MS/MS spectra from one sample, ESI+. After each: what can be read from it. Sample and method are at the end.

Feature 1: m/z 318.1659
m/z 318.1692/9131(precursor) 316.1922/7953 300.1554/5381(C13H22N3O5+ loss of H2O) 229.1166/6149(C10H17N2O4+ loss of C3H7NO2) 217.1241/4895 215.1407/7640(C10H19N2O3+) 201.1231/5104(C9H17N2O3+) 201.0865/8681(C8H13N2O4+) 173.1304/6322 86.0964/9999(C5H12N+)
Tentative composition C13H24N3O6+. Confidence 0.58. RT = 79 s

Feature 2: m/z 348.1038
m/z 348.1037/9999(precursor) 173.0731/678 172.0722/7524(C6H10N3O3+) 159.0296/453(C6H7O5+) 141.0189/538(C6H5O4+) 131.0348/499(C5H7O4+) 128.0454/2910(C4H6N3O2+) 126.0791/1307 113.0245/546(C5H5O3+) 85.0282/430(C4H5O2+)
Tentatively Cc1ncc([N+](=O)[O-])n1CCOC1OC(C(=O)O)C(O)C(O)C1O or a related isomer (C12H17N3O9, [M+H]+). Class: Organooxygen compounds. Confidence 0.52. RT = 86 s.
Possible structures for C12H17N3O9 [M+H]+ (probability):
  Cc1ncc([N+](=O)[O-])n1CCOC1OC(C(=O)O)C(O)C(O)C1O: 52%
  not listed: 48%

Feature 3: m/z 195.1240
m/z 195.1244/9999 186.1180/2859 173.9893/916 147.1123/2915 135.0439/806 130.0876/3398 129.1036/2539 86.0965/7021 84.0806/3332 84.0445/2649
Small ions: 130.0876 C6H12NO2+, 129.1036 C6H13N2O+, 86.0965 C5H12N+, 84.0806 C5H10N+. RT = 87 s

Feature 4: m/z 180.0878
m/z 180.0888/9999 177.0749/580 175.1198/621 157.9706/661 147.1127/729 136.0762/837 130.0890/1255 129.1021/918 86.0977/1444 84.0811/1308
No annotation. RT = 79 s

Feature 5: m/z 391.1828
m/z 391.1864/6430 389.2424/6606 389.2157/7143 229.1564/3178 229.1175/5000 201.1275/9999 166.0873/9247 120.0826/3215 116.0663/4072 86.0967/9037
Small ions: 86.0967 C5H12N+. RT = 72 s

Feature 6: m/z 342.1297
m/z 342.1273/1384(precursor) 227.1039/936(C10H15N2O4+) 227.0718/459 196.0600/464(C9H10NO4+) 181.0603/696(C8H9N2O3+) 120.0813/403(C8H10N+) 117.0736/1059 116.0710/9999(C5H10NO2+)
Tentative composition C14H20N3O7+. Confidence 0.53. RT = 79 s.
Possible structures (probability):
  Glu-Asp-Pro, NC(CCC(=O)O)C(=O)NC(CC(=O)O)C(=O)N1CCCC1C(=O)O as [M+H-H2O]+: 9%
  O=C(O)CC(NC(=O)C1CCC(=O)N1)C(=O)N1CCCC1C(=O)O as [M+H]+ (in silico): 3%
  not listed: 88%

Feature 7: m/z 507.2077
m/z 505.2482/646 343.1338/1203 342.1300/9999 211.0986/687 167.0911/916 166.0869/7206(C9H12NO2+) 126.0544/675(C6H8NO2+) 121.0847/640 120.0801/4621(C8H10N+) 116.0707/5859(C5H10NO2+)
Ion C23H31N4O9+, likely [M+H]+ of C23H30N4O9; structure open. Confidence 0.78. RT = 89 s

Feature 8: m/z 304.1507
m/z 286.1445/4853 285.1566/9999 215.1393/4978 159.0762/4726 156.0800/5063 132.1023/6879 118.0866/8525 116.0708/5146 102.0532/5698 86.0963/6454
Small ions: 118.0866 C5H12NO2+, 116.0708 C5H10NO2+, 102.0532 C4H8NO2+, 86.0963 C5H12N+. RT = 83 s

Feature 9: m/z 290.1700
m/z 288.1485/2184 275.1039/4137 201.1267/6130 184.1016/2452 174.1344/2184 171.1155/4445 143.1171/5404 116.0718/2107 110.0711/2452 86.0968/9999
Candidate ion formulas, none certain: C12H24N3O5+ (58% of fragment height). Small ions: 116.0718 C5H10NO2+, 86.0968 C5H12N+. RT = 86 s

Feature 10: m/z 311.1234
m/z 309.1642/4273 292.0998/4409 274.0924/9999 213.1247/9005(C10H17N2O3+ loss of C4H2O3) 197.0458/4091(C9H9O5+) 182.0826/5454(C9H12NO3+) 165.0548/4091(C9H9O3+) 136.0749/9548(C8H10NO+) 110.0742/4362 84.0816/3500(C5H10N+)
Tentatively Glutamyltyrosine, NC(CCC(=O)NC(Cc1ccc(O)cc1)C(=O)O)C(=O)O or a related isomer (C14H18N2O6, [M+H]+). A better scan would help confirm this. Confidence 0.68. RT = 82 s.
Possible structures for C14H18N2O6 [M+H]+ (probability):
  Glutamyltyrosine, NC(CCC(=O)NC(Cc1ccc(O)cc1)C(=O)O)C(=O)O: 21%
  alpha-Glutamyl-Tyrosine, NC(CCC(=O)O)C(=O)NC(Cc1ccc(O)cc1)C(=O)O: 12%
  not listed: 67%

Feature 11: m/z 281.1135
m/z 281.1137/6381(precursor) 262.0740/1091 216.0721/1091 187.1068/1355 151.0629/1207 150.0591/1190 130.0868/1240(C6H12NO2+) 120.0812/9999(C8H10N+) 116.0679/1141 84.0795/1438(C5H10N+)
Tentative composition C13H17N2O5+. A better scan would help confirm this. Confidence 0.71. RT = 87 s.
Possible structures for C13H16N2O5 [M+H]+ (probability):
  H-phe-asp-oh, NC(Cc1ccccc1)C(=O)NC(CC(=O)O)C(=O)O: 25%
  Asp-Phe, NC(CC(=O)O)C(=O)NC(Cc1ccccc1)C(=O)O: 7%
  not listed: 68%

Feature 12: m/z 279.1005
m/z 279.0999/9999(precursor) 262.0775/1445 168.0654/1205(C8H10NO3+) 160.0445/1084 150.0564/3132(C8H8NO2+) 133.0591/1084(C4H9N2O3+) 133.0276/1188(C8H5O2+) 120.0821/6469(C8H10N+) 104.0517/2220(C4H10NS+) 84.0448/3269(C4H6NO+)
Tentatively gamma-Glutamylmethionine, CSCCC(NC(=O)CCC(N)C(=O)O)C(=O)O (C10H18N2O5S, [M+H]+). Class: Carboxylic acids and derivatives. A better scan would help confirm this. Confidence 0.69. RT = 72 s.
Possible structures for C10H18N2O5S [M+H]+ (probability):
  gamma-Glutamylmethionine, CSCCC(NC(=O)CCC(N)C(=O)O)C(=O)O: 69%
  not listed: 31%

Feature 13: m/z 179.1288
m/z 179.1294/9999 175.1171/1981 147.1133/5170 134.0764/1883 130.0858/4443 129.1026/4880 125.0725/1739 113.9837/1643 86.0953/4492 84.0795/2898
Small ions: 86.0953 C5H12N+, 84.0795 C5H10N+. RT = 84 s

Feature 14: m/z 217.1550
m/z 217.1554/9999(precursor) 204.1349/570 201.1252/610(C9H17N2O3+ loss of CH4) 200.1284/1180(C10H18NO3+ loss of NH3) 173.1288/1316(C8H17N2O2+ loss of C2H4O) 171.1526/835 147.1116/570(C6H15N2O2+ loss of C4H6O) 129.1020/843(C6H13N2O+ loss of C4H8O2) 86.0965/1131(C5H12N+) 84.0811/1052(C5H10N+)
Tentative composition C10H21N2O3+. Class: Carboxylic acids and derivatives. Confidence 0.83. RT = 87 s

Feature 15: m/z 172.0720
m/z 172.0721/9999(precursor) 162.0086/690 147.1140/699 143.9933/530 129.0481/741 128.0455/8744(C4H6N3O2+ loss of C2H4O) 84.9608/943
Tentatively Metronidazole, Cc1ncc([N+](=O)[O-])n1CCO (C6H9N3O3, [M+H]+). A better scan would help confirm this. Confidence 0.57. RT = 80 s.
Possible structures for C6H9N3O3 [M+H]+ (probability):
  Metronidazole, Cc1ncc([N+](=O)[O-])n1CCO: 57%
  2-(2-methyl-4-nitroimidazol-1-yl)ethanol, Cc1nc([N+](=O)[O-])cn1CCO: 7%
  not listed: 36%

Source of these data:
Source: Mus musculus
MS platform: maXis
Time: 11 months
Health: NASH, obesity, HCC,CD8KO, ABX
Strain: C57Bl/6
Method: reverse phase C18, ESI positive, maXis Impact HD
Extract: ethanol-water (9:1)
Genotype: Cd8a knockout
Treatment: high-fat diet
Material: feces
Antibiotics: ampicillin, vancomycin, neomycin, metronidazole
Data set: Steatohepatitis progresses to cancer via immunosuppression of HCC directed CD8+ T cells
